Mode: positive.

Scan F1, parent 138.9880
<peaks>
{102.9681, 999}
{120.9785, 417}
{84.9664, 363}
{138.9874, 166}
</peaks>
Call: Reads as inorganic or metal-containing ion. A better scan would help confirm this. (p = 0.78). Eluted at 366 s.

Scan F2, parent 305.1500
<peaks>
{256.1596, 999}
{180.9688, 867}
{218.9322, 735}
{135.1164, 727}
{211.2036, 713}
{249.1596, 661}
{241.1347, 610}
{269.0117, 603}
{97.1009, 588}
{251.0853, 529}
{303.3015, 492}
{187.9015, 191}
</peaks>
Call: Losses from the precursor: CH2O2 + H2O to 241.1347. Low-mass fragments fit 97.1009 C7H13+. No confident formula. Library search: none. Eluted at 383 s.

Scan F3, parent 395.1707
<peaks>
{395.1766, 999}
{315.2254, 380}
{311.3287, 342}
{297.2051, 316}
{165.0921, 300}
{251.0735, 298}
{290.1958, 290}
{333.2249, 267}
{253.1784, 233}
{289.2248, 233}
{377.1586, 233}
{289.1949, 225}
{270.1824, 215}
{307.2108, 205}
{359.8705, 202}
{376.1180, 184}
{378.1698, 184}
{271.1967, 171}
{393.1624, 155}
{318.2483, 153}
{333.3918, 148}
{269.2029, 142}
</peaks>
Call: Losses from the precursor: H2O to 377.1586. No confident formula. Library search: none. Eluted at 400 s.

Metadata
Organism or sample type: Homo sapiens
Mass spectrometer: maXis
This injection: extract: ethanol-water 1:1; clinical group: healthy; material: facial skin swab; method: C18 reverse phase, ESI positive, maXis
Dataset: Shiseido skin samples
MassIVE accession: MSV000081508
